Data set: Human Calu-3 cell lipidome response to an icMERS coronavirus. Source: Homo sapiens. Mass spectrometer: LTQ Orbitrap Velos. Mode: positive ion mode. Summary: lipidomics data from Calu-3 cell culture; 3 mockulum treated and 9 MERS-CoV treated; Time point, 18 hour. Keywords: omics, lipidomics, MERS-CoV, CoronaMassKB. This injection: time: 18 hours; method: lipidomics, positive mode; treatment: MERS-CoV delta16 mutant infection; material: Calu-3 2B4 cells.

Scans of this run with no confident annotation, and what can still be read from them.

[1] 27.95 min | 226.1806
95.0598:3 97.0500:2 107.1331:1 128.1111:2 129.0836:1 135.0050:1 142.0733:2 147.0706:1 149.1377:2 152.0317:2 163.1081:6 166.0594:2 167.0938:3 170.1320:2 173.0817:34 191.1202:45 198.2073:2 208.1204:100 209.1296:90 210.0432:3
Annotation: Ion formula C13H24NO2+; adduct and structure open. A better scan would help confirm this. Some main peaks are unassigned, so the spectrum may be mixed.

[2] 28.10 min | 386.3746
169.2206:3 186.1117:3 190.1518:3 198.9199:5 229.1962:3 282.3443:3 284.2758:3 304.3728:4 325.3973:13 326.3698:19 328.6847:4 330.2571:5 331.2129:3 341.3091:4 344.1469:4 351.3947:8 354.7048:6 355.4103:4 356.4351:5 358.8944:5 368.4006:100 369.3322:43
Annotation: Tentative composition C22H48N3O2+. A better scan would help confirm this.

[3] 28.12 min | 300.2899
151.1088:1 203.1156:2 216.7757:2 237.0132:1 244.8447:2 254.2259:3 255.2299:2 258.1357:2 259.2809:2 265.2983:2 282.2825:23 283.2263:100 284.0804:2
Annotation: Tentative composition C18H38NO2+. Some main peaks are unassigned, so the spectrum may be mixed.

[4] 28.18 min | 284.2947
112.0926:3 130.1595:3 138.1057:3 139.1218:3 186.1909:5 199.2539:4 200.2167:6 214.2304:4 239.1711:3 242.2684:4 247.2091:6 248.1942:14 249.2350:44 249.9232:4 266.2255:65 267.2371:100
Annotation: Tentative composition C18H38NO+.

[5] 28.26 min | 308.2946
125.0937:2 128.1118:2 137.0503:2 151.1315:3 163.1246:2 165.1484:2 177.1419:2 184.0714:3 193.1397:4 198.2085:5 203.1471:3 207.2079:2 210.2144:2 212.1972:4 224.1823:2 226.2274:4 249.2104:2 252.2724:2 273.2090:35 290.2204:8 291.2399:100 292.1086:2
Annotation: Ion formula C20H38NO+; adduct and structure open. A better scan would help confirm this. Some main peaks are unassigned, so the spectrum may be mixed.

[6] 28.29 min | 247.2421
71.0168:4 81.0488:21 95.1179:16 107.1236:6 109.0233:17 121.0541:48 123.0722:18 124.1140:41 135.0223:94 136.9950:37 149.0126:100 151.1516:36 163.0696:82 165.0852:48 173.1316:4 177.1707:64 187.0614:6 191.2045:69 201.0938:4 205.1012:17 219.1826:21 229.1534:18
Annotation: Ion formula C18H31+; adduct and structure open. A better scan would help confirm this. Some main peaks are unassigned, so the spectrum may be mixed.

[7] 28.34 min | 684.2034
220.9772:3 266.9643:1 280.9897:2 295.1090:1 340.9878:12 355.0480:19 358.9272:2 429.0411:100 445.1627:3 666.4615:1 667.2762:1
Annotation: Reads as siloxane background ion. A better scan would help confirm this. (p = 0.93)

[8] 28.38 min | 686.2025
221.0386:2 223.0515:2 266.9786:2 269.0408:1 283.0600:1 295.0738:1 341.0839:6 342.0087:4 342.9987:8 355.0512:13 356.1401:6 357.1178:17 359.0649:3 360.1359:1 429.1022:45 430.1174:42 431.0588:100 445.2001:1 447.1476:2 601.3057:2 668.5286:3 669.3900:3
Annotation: Reads as siloxane background ion. A better scan would help confirm this. (p = 0.93)
